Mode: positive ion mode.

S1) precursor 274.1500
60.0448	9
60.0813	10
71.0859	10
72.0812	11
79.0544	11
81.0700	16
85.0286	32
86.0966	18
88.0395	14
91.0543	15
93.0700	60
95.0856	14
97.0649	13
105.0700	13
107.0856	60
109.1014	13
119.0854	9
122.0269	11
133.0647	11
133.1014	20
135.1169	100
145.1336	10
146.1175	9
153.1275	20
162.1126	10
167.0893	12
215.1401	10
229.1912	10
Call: Low-mass fragments fit 72.0812 C4H10N+, 71.0859 C5H11+, 60.0813 C3H10N+, 60.0448 C2H6NO+. Elutes at 2.2 min.

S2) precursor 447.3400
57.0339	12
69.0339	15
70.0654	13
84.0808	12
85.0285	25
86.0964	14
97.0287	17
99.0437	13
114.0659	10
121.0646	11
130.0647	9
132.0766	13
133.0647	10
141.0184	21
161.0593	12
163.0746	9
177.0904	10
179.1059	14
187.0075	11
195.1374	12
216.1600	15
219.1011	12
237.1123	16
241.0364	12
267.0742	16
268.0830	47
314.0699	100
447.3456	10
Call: Low-mass fragments fit 130.0647 C9H8N+, 114.0659 C4H8N3O+, 97.0287 C5H5O2+, 86.0964 C5H12N+, 85.0285 C4H5O2+, 84.0808 C5H10N+, 70.0654 C4H8N+, 69.0339 C4H5O+, 57.0339 C3H5O+. Elutes at 2.2 min.

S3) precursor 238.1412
74.0604	14	C3H8NO+
81.0701	16	C6H9+
91.0543	33	C7H7+
93.0700	12	C7H9+
95.0856	19	C7H11+
102.0551	24	C4H8NO2+
105.0700	24	C8H9+
106.0500	26	C3H8NO3+
107.0491	14	C7H7O+
107.0856	15	C8H11+
109.1014	11	C8H13+
120.0661	29	C4H10NO3+
120.0808	88	C8H10N+
121.0647	9	C8H9O+
133.1011	14	C10H13+
135.0806	13	C9H11O+
144.0808	48
148.1121	10	C10H14N+
150.0076	21
162.1127	12	C7H16NO3+
163.0754	20
168.0179	9
175.1237	15
191.1186	14
192.1017	32
193.1012	25
220.0971	13
238.1418	100	C11H21NNaO3+ precursor
Call: Best ion formula, uncertain: C11H21NNaO3+. This ion alone may not settle the call. (p = 0.86). Elutes at 2.2 min.

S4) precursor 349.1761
81.0701	9	C6H9+
85.0285	27	C4H5O2+
86.0966	16	C5H12N+
109.1014	10	C8H13+
119.0856	8	C9H11+
122.0272	10
124.0230	9
130.0500	15	C5H8NO3+
130.0652	13	C9H8N+
133.1014	7	C10H13+
146.0603	20	C9H8NO+
161.0961	7	C11H13O+
174.0550	29	C10H8NO2+
188.0703	7	C11H10NO2+
207.1006	7	C12H15O3+
221.0929	18	C11H13N2O3+
250.1225	18	C17H16NO+
254.1177	8	C16H16NO2+
260.1066	8	C18H14NO+
268.1332	11	C17H18NO2+
278.1172	18	C18H16NO2+
286.1433	7	C17H20NO3+
295.1440	9	C18H19N2O2+
296.1275	30	C18H18NO3+
313.1539	17	C18H21N2O3+
314.1375	14	C18H20NO4+
332.1492	7	C18H22NO5+
349.1762	100	C18H25N2O5+ precursor
Call: Best ion formula, uncertain: C18H25N2O5+. (p = 0.63). Elutes at 2.2 min.

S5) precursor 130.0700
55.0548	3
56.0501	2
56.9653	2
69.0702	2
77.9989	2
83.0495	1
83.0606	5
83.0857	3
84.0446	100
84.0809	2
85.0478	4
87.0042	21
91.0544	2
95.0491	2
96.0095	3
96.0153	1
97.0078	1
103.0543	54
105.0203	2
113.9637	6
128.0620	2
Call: Not annotated. Elutes at 2.2 min.

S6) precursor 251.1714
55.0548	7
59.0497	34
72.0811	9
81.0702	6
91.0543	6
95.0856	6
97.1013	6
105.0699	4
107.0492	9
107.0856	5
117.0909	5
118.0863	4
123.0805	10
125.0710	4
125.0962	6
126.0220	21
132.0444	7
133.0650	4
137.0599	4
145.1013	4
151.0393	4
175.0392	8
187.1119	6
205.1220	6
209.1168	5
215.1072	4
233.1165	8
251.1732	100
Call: Low-mass fragments fit 118.0863 C5H12NO2+, 97.1013 C7H13+, 95.0856 C7H11+, 81.0702 C6H9+, 72.0811 C4H10N+. Elutes at 2.4 min.

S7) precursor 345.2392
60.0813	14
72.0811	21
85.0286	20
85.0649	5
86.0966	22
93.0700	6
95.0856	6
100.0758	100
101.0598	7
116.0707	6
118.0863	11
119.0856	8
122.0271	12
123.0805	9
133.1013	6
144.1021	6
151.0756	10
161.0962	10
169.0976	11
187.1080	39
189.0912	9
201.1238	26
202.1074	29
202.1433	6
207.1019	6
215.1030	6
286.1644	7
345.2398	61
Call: Low-mass fragments fit 144.1021 C7H14NO2+, 133.1013 C10H13+, 119.0856 C9H11+, 118.0863 C5H12NO2+, 116.0707 C5H10NO2+, 101.0598 C5H9O2+, 95.0856 C7H11+, 93.0700 C7H9+, 86.0966 C5H12N+, 85.0286 C4H5O2+, 72.0811 C4H10N+, 60.0813 C3H10N+. Candidate ion formulas, none certain: C17H33N2O5+ (96% of fragment height). Elutes at 2.0 min.

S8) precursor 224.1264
76.0395	5	C2H6NO2+
79.0545	8	C6H7+
81.0701	6	C6H9+
91.0543	9	C7H7+
93.0700	12	C7H9+
95.0491	5	C6H7O+
95.0856	6	C7H11+
105.0699	10	C8H9+
107.0490	4	C7H7O+
107.0856	15	C8H11+
119.0856	10	C9H11+
120.0809	7	C8H10N+
121.1012	15	C9H13+
123.0806	5	C8H11O+
131.0856	6	C10H11+
133.1012	5	C10H13+
137.0962	5	C9H13O+
147.0807	5	C10H11O+
148.0753	5
149.0963	27	C10H13O+
161.0962	9
163.0754	4
164.1069	5	C10H14NO+
165.0908	6	C10H13O2+
179.1063	10
189.0909	8
207.1008	11
224.1262	100	C10H19NNaO3+ precursor
Call: Best ion formula, uncertain: C10H19NNaO3+. This ion alone may not settle the call. (p = 0.74). Elutes at 2.3 min.

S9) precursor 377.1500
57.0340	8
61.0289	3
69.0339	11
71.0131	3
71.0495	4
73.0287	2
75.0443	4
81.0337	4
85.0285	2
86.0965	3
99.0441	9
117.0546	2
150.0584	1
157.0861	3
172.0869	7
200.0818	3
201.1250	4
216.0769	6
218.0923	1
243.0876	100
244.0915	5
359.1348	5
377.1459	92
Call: Low-mass fragments fit 69.0339 C4H5O+, 57.0340 C3H5O+. Elutes at 2.0 min.

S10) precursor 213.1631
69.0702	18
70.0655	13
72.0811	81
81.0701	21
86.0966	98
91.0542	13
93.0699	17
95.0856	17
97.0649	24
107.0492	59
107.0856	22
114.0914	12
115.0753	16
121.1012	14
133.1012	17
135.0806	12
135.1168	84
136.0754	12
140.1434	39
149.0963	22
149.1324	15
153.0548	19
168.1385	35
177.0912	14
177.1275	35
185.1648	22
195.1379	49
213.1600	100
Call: Losses from the precursor: C6H6 to 135.1168. Low-mass fragments fit 149.1324 C11H17+, 135.1168 C10H15+, 133.1012 C10H13+, 121.1012 C9H13+, 107.0856 C8H11+, 95.0856 C7H11+, 93.0699 C7H9+, 91.0542 C7H7+, 81.0701 C6H9+, 69.0702 C5H9+. Elutes at 2.1 min.

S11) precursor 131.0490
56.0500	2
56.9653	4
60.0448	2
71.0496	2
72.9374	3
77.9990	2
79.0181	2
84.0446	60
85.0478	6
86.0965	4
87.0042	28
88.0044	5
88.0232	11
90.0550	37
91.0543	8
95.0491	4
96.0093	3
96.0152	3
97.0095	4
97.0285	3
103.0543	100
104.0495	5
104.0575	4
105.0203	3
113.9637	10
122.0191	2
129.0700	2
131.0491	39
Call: Ion formula C9H7O+; adduct and structure open. Elutes at 2.2 min.

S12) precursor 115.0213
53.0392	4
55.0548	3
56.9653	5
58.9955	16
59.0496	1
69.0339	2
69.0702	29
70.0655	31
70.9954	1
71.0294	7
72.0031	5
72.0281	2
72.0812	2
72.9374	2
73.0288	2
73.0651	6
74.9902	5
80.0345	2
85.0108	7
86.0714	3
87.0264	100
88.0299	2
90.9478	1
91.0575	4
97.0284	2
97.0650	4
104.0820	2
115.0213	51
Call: Losses from the precursor: CO to 87.0264. Elutes at 1.9 min.

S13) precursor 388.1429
70.0655	9	C4H8N+
71.0494	8	C4H7O+
76.0759	9	C3H10NO+
85.0285	10	C4H5O2+
88.0394	11	C3H6NO2+
97.0107	11	C5H5S+
105.0700	8	C8H9+
114.0550	39	C5H8NO2+
116.0706	8	C5H10NO2+
119.0855	10	C9H11+
133.1010	10	C10H13+
135.1168	8	C10H15+
140.0343	6	C6H6NO3+
142.0499	17	C6H8NO3+
143.0856	7	C11H11+
160.0606	100	C6H10NO4+
175.1481	7	C13H19+
177.0911	10	C11H13O2+
177.1272	6	C12H17O+
181.0318	11	C9H9O2S+
195.1380	27	C12H19O2+
211.1301	8
264.1052	7	C14H18NO2S+
265.0885	9	C14H17O3S+
283.0995	6	C14H19O4S+
310.1103	19	C15H20NO4S+
324.1258	6	C16H22NO4S+
370.1313	7	C17H24NO6S+
Call: Likely formula C17H25NO7S ([M+H]+, ion C17H26NO7S+). Likely class: Carboxylic acids and derivatives. (p = 0.88). Elutes at 2.2 min.

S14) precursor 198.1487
56.0500	65	C3H6N+
67.0546	19	C5H7+
70.0291	22	C3H4NO+
70.0654	20	C4H8N+
79.0545	18	C6H7+
81.0701	21	C6H9+
91.0543	22	C7H7+
93.0699	48	C7H9+
95.0492	17	C6H7O+
95.0856	26	C7H11+
107.0855	26	C8H11+
109.0648	36	C7H9O+
115.0866	100
117.0698	17	C9H9+
135.0805	59	C9H11O+
135.1167	21	C10H15+
137.0600	17
140.0468	25
151.0757	16
152.0702	20
152.1070	40	C9H14NO+
153.0911	33	C9H13O2+
163.0753	32
180.0650	15
180.1016	37
180.1382	55	C11H18NO+
181.0839	16
198.1486	72	C11H20NO2+ precursor
Call: Ion formula C11H20NO2+; adduct and structure open. (p = 0.98). Elutes at 1.9 min.

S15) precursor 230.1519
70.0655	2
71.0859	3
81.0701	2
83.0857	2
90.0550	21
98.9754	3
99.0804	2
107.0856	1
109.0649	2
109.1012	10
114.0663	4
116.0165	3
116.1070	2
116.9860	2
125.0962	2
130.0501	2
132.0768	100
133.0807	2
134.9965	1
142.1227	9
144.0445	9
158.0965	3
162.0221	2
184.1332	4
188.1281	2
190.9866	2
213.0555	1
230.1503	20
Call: Low-mass fragments fit 109.1012 C8H13+, 90.0550 C3H8NO2+. Elutes at 2.0 min.

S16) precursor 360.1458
60.0813	20	C3H10N+
70.0655	44	C4H8N+
85.0285	44	C4H5O2+
86.0966	52	C5H12N+
91.0543	69	C7H7+
95.0856	20	C7H11+
99.0264	53	C5H7S+
105.0700	23	C8H9+
119.0856	26	C9H11+
131.0856	81	C10H11+
133.1012	37	C10H13+
141.0183	39	C6H5O4+
147.1170	36	C11H15+
149.0963	92	C10H13O+
155.1179	46
157.0683	24	C8H13OS+
157.1014	20	C12H13+
161.0962	27	C11H13O+
175.1119	100	C12H15O+
181.0318	29	C9H9O2S+
183.1005	25
183.1132	52
193.1224	50	C12H17O2+
201.1235	96
203.1066	58	C13H15O2+
213.1233	20
221.1175	36	C13H17O3+
360.1472	100	C16H26NO6S+ precursor
Call: Best ion formula, uncertain: C16H26NO6S+. This scan alone may not settle the call. (p = 0.78). Elutes at 2.3 min.

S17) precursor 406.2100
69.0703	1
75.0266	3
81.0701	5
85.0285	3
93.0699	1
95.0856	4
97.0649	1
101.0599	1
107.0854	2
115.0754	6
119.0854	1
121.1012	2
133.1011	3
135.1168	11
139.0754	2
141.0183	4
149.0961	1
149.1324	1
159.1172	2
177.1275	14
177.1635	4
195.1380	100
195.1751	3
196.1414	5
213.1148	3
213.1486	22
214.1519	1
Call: Low-mass fragments fit 135.1168 C10H15+, 81.0701 C6H9+. Elutes at 2.1 min.

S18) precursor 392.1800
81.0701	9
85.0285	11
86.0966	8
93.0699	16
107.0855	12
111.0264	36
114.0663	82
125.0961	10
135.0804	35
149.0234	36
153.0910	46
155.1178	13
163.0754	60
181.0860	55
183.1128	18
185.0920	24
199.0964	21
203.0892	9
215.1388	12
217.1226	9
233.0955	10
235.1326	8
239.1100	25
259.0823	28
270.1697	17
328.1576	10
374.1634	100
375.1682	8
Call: Low-mass fragments fit 107.0855 C8H11+, 93.0699 C7H9+, 86.0966 C5H12N+, 85.0285 C4H5O2+, 81.0701 C6H9+. Elutes at 2.3 min.

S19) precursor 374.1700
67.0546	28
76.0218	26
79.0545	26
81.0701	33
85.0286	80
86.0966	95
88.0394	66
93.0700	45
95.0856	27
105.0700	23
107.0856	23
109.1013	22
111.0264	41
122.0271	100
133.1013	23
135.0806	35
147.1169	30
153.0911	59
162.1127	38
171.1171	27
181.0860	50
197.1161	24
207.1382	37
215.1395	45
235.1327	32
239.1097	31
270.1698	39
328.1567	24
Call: Low-mass fragments fit 171.1171 C13H15+, 162.1127 C7H16NO3+, 147.1169 C11H15+, 133.1013 C10H13+, 109.1013 C8H13+, 107.0856 C8H11+, 105.0700 C8H9+, 95.0856 C7H11+, 93.0700 C7H9+, 88.0394 C3H6NO2+, 86.0966 C5H12N+, 85.0286 C4H5O2+, 81.0701 C6H9+, 79.0545 C6H7+, 67.0546 C5H7+. Elutes at 2.3 min.

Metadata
Species: Homo sapiens
Acquired on: Q Exactive
Material: urine
Method: C18 positive ESI, Q Exactive
Extract: methanol
Clinical group: healthy
Data set: Amerindians UrbanizationGradient
Repository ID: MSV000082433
